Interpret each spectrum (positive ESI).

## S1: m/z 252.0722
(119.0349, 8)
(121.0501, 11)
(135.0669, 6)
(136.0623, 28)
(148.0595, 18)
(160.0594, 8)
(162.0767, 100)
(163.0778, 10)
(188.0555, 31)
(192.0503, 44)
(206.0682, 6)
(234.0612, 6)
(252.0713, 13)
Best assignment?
[M+H]+ of C9H9N5O4, probably 2-(9H-purin-6-ylamino)butanedioic acid, O=C(O)CC(Nc1ncnc2[nH]cnc12)C(=O)O. Confidence 0.71. tR 42 s.
Ranked candidates for C9H9N5O4 [M+H]+: 2-(9H-purin-6-ylamino)butanedioic acid, O=C(O)CC(Nc1ncnc2[nH]cnc12)C(=O)O, p=71%; something else, p=29%
Peak formulas, by exact mass: 252.0713 = C9H10N5O4+ precursor; 234.0612 = C9H8N5O3+ loss of H2O; 192.0503 = C7H6N5O2+ (piece *C(Nc1ncnc2[nH]cnc12)C(=O)O); 188.0555 = C8H6N5O+ loss of CH2O2 + H2O; 162.0767 = C7H8N5+ loss of C2H2O4; 136.0623 = C5H6N5+ protonated adenine; 135.0669 = C6H7N4+ loss of C3H3NO4; 119.0349 = C5H3N4+ (piece *c1ncnc2[nH]cnc12)

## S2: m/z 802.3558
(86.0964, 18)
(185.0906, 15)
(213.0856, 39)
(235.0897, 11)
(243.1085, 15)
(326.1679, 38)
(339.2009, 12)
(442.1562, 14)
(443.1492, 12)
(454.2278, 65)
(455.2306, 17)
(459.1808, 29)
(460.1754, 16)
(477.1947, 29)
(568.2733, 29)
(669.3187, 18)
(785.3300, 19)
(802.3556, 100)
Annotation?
Mass differences fit NH3 to 785.3300. By mass alone: 86.0964 C5H12N+. No formula scored well. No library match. tR 69 s.

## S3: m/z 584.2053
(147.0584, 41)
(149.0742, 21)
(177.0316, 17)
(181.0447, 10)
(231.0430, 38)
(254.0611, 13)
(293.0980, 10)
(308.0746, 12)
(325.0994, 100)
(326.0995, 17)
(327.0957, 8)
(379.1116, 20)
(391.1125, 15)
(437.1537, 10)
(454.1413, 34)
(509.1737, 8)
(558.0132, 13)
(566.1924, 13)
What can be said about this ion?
Ion formula probably C21H38N5O10S2+. Confidence 0.52. tR 102 s.
Peak formulas, by exact mass: 566.1924 = C21H36N5O9S2+ loss of H2O; 509.1737 = C19H33N4O8S2+ loss of C2H5NO2; 454.1413 = C15H28N5O7S2+ loss of C6H10O3; 149.0742 = C5H13N2OS+; 147.0584 = C5H11N2OS+

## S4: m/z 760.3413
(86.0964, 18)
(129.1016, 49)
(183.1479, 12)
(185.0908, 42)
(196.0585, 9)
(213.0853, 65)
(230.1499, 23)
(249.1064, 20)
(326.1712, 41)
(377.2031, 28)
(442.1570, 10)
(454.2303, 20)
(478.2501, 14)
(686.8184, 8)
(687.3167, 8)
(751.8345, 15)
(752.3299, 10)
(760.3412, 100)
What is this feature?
By mass alone: 86.0964 C5H12N+. No formula scored well. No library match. tR 147 s.

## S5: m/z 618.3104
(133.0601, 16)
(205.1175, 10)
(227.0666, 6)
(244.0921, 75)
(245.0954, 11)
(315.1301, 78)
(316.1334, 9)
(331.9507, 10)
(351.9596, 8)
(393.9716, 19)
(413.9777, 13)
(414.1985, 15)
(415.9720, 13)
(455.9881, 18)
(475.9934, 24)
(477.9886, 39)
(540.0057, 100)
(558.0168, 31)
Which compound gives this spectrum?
C25H44N7O11+; most likely C25H43N7O11 as [M+H]+. No structure assigned. Some main peaks are unassigned, so the spectrum may be mixed. tR 151 s.

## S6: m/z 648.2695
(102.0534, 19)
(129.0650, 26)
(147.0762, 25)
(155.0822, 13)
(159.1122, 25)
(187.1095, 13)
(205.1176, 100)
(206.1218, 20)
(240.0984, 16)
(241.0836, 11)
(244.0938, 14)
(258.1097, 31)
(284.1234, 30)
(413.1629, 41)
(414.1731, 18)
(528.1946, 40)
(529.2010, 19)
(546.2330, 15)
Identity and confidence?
By mass alone: 129.0650 C5H9N2O2+. No formula scored well. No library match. tR 171 s.

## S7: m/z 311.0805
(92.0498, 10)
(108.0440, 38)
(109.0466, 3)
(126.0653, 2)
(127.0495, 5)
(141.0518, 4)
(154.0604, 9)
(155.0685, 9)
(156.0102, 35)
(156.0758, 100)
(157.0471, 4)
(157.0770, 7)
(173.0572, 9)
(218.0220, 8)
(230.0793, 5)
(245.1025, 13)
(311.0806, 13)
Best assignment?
[M+H]+ of C12H14N4O4S, probably Sulfadimethoxine, COc1cc(NS(=O)(=O)c2ccc(N)cc2)nc(OC)n1. Class: Benzene and substituted derivatives. Confidence 0.79. tR 234 s.
Ranked candidates for C12H14N4O4S [M+H]+: Sulfadimethoxine, COc1cc(NS(=O)(=O)c2ccc(N)cc2)nc(OC)n1, p=79%; sulphamoprine, COc1cc(OC)nc(NS(=O)(=O)c2ccc(N)cc2)n1, p=9%; Sulfadoxine, COc1ncnc(NS(=O)(=O)c2ccc(N)cc2)c1OC, p=5%; something else, p=7%
Peak formulas, by exact mass: 311.0806 = C12H15N4O4S+ precursor; 245.1025 = C12H13N4O2+ loss of H2O2S; 218.0220 = C6H8N3O4S+ (piece *S(=O)(=O)Nc1cc(OC)nc(OC)n1); 156.0758 = C6H10N3O2+ (piece *Nc1cc(OC)nc(OC)n1); 156.0102 = C6H6NO2S+ (piece *S(=O)(=O)c1ccc(N)cc1); 154.0604 = C6H8N3O2+ (piece *Nc1cc(OC)nc(OC)n1); 127.0495 = C5H7N2O2+ loss of C7H8N2O2S; 108.0440 = C6H6NO+; 92.0498 = C6H6N+ (piece *c1ccc(N)cc1)

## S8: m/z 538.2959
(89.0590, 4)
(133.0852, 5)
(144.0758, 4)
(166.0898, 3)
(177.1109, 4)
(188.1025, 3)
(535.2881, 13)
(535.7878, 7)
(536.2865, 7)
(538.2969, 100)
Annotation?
By mass alone: 144.0758 C5H10N3O2+, 89.0590 C4H9O2+. No formula scored well. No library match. tR 238 s.

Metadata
Species: Mus musculus
Instrument: impact
Method: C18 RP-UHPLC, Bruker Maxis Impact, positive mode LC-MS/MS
Keywords: GNPS, Metabolomics, mus musculus
